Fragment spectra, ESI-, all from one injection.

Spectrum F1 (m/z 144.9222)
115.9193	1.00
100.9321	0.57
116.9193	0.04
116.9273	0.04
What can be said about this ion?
Reads as inorganic or metal-containing ion. Confidence 0.80. Retention time: 12.7 min. Collision energy 21.5.

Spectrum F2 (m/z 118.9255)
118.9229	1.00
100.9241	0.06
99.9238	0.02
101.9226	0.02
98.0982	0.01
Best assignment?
Reads as inorganic or metal-containing ion. Confidence 0.80. Retention time: 12.7 min. Collision energy 21.5.

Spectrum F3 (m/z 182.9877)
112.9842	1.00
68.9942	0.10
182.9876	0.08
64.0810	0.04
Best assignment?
Reads as inorganic or metal-containing ion. Confidence 0.65. Retention time: 12.7 min. Collision energy 21.5.

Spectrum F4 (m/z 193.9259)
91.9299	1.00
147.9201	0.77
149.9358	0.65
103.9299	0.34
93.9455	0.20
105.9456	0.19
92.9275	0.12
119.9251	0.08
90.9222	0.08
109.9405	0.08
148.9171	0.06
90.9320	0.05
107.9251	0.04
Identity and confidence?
Reads as inorganic or metal-containing ion. Confidence 0.80. Retention time: 12.7 min. Collision energy 21.5.

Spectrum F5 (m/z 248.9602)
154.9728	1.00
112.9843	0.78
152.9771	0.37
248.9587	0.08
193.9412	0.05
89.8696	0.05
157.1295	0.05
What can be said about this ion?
Reads as inorganic or metal-containing ion. Confidence 0.80. Retention time: 12.7 min. Collision energy 21.5.

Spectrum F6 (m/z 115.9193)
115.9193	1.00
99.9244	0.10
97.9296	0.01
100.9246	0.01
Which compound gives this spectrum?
Reads as inorganic or metal-containing ion. A better scan would help confirm this. Confidence 0.78. Retention time: 12.8 min. Collision energy 21.5.

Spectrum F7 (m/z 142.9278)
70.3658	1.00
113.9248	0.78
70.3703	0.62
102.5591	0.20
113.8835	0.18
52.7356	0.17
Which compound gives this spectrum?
Reads as inorganic or metal-containing ion. A better scan would help confirm this. Confidence 0.78. Retention time: 12.8 min. Collision energy 21.5.

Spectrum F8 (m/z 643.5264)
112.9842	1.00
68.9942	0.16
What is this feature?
Reads as inorganic or metal-containing ion. Confidence 0.65. Retention time: 13.0 min. Collision energy 21.5.

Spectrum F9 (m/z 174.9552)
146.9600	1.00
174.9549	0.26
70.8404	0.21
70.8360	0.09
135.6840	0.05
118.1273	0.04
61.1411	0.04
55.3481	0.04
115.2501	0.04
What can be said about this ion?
Reads as inorganic or metal-containing ion. A better scan would help confirm this. Confidence 0.78. Retention time: 13.0 min. Collision energy 21.5.

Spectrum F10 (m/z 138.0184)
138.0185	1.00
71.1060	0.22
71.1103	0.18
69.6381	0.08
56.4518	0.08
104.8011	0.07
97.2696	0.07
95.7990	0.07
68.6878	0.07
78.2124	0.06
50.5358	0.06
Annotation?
Reads as inorganic or metal-containing ion. A better scan would help confirm this. Confidence 0.78. Retention time: 13.0 min. Collision energy 21.5.

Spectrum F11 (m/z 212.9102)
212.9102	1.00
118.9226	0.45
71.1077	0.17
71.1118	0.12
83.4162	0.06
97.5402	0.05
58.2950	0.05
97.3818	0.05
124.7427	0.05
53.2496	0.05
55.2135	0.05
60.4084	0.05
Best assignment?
Reads as inorganic or metal-containing ion. A better scan would help confirm this. Confidence 0.78. Retention time: 13.1 min. Collision energy 21.5.

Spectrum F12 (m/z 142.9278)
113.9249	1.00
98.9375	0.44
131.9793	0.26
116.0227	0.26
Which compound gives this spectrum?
Reads as inorganic or metal-containing ion. Confidence 0.65. Retention time: 13.1 min. Collision energy 21.5.

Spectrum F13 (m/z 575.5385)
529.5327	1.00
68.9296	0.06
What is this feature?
Reads as inorganic or metal-containing ion. Confidence 0.80. Retention time: 13.2 min. Collision energy 21.5.

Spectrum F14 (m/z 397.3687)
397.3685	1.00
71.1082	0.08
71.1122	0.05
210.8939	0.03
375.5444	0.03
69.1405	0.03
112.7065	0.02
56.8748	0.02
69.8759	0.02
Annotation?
Tentative composition C25H49O3-. A better scan would help confirm this. Retention time: 13.2 min. Collision energy 21.5.

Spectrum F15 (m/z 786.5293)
279.2329	1.00 "C18H31O2-"
786.5292	0.92 "C42H77NO10P- (precursor)"
255.2327	0.30 "C16H31O2-"
524.3004	0.06 "C24H47NO9P-"
Best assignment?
Ion C42H77NO10P-, likely [M-H]- of C42H78NO10P; structure open. Likely class: Glycerophospholipids. Confidence 0.98. Retention time: 13.2 min. Collision energy 21.5.
Ranked candidates for C42H78NO10P [M-H]-: CCCCCC=CCC=CCCCCCCCC(=O)OC(COC(=O)CCCCCCCCCCCCCCC)COP(=O)(O)OCCNC(C)C(=O)O (7%); CCCCCC=CCC=CCCCCCCCC(=O)OC(COC(=O)CCCCCCCCCCCCCCC)COP(=O)(O)OCCNC(=O)OCC (in silico) (4%); not listed (89%)

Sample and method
Organism: Solanum lycopersicum
Mass spectrometer: Thermo Q Exactive Plus Orbitrap
Strain: Moneymaker
Method: C30 reversed phase, negative mode
Extract: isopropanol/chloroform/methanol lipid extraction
Treatment: control (no waterlogging)
Material: roots
Sample metadata: chromatography: Reversed phase; Thermo Accucore C30 (150 x 2.1mm,2.6um)
Project: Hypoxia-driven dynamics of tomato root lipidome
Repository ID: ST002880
